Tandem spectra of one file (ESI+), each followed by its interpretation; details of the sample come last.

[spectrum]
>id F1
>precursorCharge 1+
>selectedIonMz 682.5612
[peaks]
[53.9979]=13
[56.0501]=11
[79.0551]=14
[81.0707]=20
[82.0659]=82 <C5H8N+>
[95.0861]=15
[96.0815]=12
[105.0715]=13
[185.8783]=13
[252.2695]=81 <C17H34N+>
[264.2688]=1000 <C18H34N+>
[265.2708]=119
[267.1203]=13
[282.2804]=53 <C18H36NO+>
[314.0988]=15
[320.1276]=15
[502.4990]=56 <C34H64NO+>
[682.5608]=219 <C40H76NO7+ precursor>
Annotation: Tentative composition C40H76NO7+. Another ion of the same compound would help confirm this. Confidence 0.70. Observed at 449 s.

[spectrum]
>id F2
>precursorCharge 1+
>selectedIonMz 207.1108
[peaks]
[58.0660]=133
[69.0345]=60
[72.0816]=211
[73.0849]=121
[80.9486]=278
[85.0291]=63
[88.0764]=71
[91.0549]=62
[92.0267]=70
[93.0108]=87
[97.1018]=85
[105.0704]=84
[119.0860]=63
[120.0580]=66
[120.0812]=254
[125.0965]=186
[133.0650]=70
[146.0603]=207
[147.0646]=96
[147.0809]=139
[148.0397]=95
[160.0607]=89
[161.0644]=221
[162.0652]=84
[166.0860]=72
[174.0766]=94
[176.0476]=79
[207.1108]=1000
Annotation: Fragments with one fitting formula: 97.1018 C7H13+, 88.0764 C4H10NO+, 85.0291 C4H5O2+, 72.0816 C4H10N+, 69.0345 C4H5O+, 58.0660 C3H8N+. Observed at 45 s.

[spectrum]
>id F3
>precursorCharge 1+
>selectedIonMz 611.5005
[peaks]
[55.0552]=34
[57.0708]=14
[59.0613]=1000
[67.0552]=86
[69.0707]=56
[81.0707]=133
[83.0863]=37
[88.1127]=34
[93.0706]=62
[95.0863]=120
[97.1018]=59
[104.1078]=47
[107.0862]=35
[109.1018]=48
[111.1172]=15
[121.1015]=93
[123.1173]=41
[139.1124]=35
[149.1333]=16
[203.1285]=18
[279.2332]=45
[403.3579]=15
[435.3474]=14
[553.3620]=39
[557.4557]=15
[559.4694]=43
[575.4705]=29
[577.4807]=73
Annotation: Fragments with one fitting formula: 121.1015 C9H13+, 97.1018 C7H13+, 95.0863 C7H11+, 93.0706 C7H9+, 81.0707 C6H9+, 69.0707 C5H9+, 67.0552 C5H7+, 59.0613 C2H7N2+. Candidate ion formulas, none certain: C35H67N2O6+ (score 0.14, explains 91%). Observed at 232 s.

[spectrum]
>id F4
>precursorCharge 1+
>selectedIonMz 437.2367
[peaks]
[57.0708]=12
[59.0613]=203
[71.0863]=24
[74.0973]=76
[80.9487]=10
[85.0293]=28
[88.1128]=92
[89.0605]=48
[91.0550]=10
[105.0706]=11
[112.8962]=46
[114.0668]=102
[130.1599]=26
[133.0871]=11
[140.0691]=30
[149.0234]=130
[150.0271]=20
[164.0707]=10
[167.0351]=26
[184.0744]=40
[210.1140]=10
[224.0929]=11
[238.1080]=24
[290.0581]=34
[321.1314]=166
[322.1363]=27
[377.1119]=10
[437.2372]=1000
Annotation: Fragments with one fitting formula: 133.0871 C6H13O3+, 130.1599 C8H20N+, 105.0706 C8H9+, 89.0605 C4H9O2+, 88.1128 C5H14N+, 85.0293 C4H5O2+, 74.0973 C4H12N+, 71.0863 C5H11+, 59.0613 C2H7N2+, 57.0708 C4H9+. Commonly read as 89.0605 (polyethylene glycol unit), though other structures fit. Observed at 45 s.

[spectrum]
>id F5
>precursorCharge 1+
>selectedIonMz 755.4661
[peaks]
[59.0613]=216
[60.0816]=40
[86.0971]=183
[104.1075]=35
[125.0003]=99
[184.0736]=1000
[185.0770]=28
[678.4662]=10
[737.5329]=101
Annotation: Fragments with one fitting formula: 86.0971 C5H12N+, 59.0613 C2H7N2+. Observed at 444 s.

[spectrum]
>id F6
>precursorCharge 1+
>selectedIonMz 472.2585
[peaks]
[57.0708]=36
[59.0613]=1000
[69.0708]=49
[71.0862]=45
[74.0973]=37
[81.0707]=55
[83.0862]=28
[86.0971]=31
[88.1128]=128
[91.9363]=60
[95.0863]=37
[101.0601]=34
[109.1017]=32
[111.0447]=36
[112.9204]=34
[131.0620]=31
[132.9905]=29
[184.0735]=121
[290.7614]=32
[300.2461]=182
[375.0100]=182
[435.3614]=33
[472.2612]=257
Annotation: Fragments with one fitting formula: 88.1128 C5H14N+, 81.0707 C6H9+, 59.0613 C2H7N2+. Observed at 115 s.

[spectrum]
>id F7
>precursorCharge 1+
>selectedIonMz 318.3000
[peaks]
[57.0707]=32 <C4H9+>
[59.0612]=17
[67.0549]=38 <C5H7+>
[69.0707]=68 <C5H9+>
[70.0661]=68 <C4H8N+>
[71.0862]=38 <C5H11+>
[79.0550]=45 <C6H7+>
[81.0705]=50 <C6H9+>
[88.0764]=160 <C4H10NO+>
[91.0547]=19 <C7H7+>
[93.0705]=51 <C7H9+>
[95.0862]=39 <C7H11+>
[102.0920]=89 <C5H12NO+>
[105.0702]=37 <C8H9+>
[119.0859]=38 <C9H11+>
[121.0653]=16
[121.1016]=16
[131.0860]=32
[151.1121]=19 <C10H15O+>
[231.0558]=77
[232.0594]=115
[256.2635]=427 <C16H34NO+ loss of C2H6O2>
[257.2679]=48
[289.0616]=47
[290.0645]=117
[300.2903]=28 <C18H38NO2+ loss of H2O>
[301.2169]=35
[318.3008]=1000 <C18H40NO3+ precursor>
Annotation: Tentative composition C18H40NO3+. Confidence 0.90. Observed at 79 s.

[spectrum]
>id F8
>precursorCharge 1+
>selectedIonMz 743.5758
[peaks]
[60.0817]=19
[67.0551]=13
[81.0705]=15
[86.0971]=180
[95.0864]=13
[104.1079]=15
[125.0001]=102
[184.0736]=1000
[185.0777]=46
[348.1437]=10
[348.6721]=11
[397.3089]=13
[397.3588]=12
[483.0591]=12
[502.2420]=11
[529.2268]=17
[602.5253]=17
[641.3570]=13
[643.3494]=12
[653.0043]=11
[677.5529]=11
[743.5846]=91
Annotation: Tentatively the lipid PC O-34:3 (C42H80NO7P, [M+H]+). The selected precursor is its M+1 isotope peak. Confidence 0.69. Observed at 450 s.

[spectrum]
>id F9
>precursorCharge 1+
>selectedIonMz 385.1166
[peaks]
[59.0613]=662 <C2H7N2+>
[60.0817]=99 <C3H10N+>
[67.0550]=54 <C5H7+>
[71.0863]=55 <C5H11+>
[74.0972]=142 <C4H12N+>
[79.0550]=51 <C6H7+>
[81.0707]=92 <C6H9+>
[83.0863]=52 <C6H11+>
[85.0291]=1000 <C4H5O2+>
[86.0325]=54
[87.0449]=56 <C4H7O2+>
[88.0766]=59 <C4H10NO+>
[88.1128]=221 <C5H14N+>
[89.0604]=57
[93.0706]=84 <C7H9+>
[95.0860]=60 <C7H11+>
[99.0812]=45 <C6H11O+>
[102.1284]=144 <C6H16N+>
[103.0761]=46 <C5H11O2+>
[109.1020]=46 <C8H13+>
[111.0446]=62 <C6H7O2+>
[114.0668]=68
[129.0551]=57 <C6H9O3+>
[130.1596]=108
[345.0612]=105
[349.2017]=45
[353.0870]=76
[385.1195]=209 <C18H22KN2O5+ precursor>
Annotation: Ion C18H22KN2O5+, likely [M+K]+ of C18H22N2O5; structure open. Another ion of the same compound would help confirm this. Confidence 0.77. Observed at 47 s.

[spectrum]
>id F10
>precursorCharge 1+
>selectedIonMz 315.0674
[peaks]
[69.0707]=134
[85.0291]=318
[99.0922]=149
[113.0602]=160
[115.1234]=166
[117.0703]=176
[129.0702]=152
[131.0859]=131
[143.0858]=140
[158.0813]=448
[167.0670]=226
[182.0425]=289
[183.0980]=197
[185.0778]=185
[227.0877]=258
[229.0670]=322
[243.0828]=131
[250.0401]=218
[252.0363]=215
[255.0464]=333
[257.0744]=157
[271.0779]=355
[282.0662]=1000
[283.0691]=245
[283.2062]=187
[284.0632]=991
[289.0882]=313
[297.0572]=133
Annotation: Neutral losses: H2O to 297.0572, CO2 to 271.0779, C2H4O2 to 255.0464, C3H2O3 to 229.0670. Fragments with one fitting formula: 143.0858 C11H11+, 131.0859 C10H11+, 129.0702 C10H9+, 117.0703 C9H9+, 99.0922 C5H11N2+, 85.0291 C4H5O2+, 69.0707 C5H9+. Observed at 59 s.

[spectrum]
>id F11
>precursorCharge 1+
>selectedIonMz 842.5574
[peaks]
[60.0817]=40
[86.0971]=187 <C5H12N+>
[104.1076]=43 <C5H14NO+>
[125.0001]=106 <C2H6O4P+>
[184.0736]=1000
[185.0770]=42
[842.5534]=123 <C45H81NO11P+ precursor>
Annotation: Tentative composition C45H81NO11P+. Confidence 0.58. Observed at 148 s.

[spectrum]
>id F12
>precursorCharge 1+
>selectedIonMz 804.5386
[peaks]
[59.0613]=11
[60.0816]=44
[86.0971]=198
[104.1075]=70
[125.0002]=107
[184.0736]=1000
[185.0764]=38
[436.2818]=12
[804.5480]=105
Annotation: Fragments with one fitting formula: 104.1075 C5H14NO+, 86.0971 C5H12N+. Observed at 159 s.

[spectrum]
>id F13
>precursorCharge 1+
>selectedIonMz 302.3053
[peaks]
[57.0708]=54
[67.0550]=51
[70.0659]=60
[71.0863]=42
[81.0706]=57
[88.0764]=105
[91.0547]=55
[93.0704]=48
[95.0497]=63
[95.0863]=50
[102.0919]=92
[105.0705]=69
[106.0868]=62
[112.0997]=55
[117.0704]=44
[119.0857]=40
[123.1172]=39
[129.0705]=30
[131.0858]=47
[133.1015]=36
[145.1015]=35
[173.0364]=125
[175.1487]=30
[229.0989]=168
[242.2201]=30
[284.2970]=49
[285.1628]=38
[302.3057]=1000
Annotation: Tentative composition C18H40NO2+. Observed at 72 s.

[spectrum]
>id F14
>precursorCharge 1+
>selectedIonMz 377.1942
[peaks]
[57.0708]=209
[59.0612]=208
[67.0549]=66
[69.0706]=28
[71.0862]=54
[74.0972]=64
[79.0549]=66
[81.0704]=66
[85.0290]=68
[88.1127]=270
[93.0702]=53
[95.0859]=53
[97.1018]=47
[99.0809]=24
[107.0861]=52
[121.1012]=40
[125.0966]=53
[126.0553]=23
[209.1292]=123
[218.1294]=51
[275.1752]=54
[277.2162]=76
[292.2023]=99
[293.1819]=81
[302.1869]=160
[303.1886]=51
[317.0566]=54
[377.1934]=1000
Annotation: Fragments with one fitting formula: 121.1012 C9H13+, 107.0861 C8H11+, 97.1018 C7H13+, 95.0859 C7H11+, 93.0702 C7H9+, 88.1127 C5H14N+, 85.0290 C4H5O2+, 81.0704 C6H9+, 79.0549 C6H7+, 74.0972 C4H12N+, 71.0862 C5H11+, 69.0706 C5H9+, 67.0549 C5H7+, 59.0612 C2H7N2+, 57.0708 C4H9+. Observed at 51 s.

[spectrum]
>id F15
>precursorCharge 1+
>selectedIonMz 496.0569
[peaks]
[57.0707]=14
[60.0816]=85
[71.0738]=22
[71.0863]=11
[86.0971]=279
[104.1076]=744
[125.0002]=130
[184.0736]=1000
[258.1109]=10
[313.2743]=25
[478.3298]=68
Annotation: Fragments with one fitting formula: 104.1076 C5H14NO+, 86.0971 C5H12N+, 60.0816 C3H10N+. Commonly read as 104.1076 (choline), though other structures fit. Observed at 90 s.

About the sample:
Organism or sample type: Homo sapiens
Sample: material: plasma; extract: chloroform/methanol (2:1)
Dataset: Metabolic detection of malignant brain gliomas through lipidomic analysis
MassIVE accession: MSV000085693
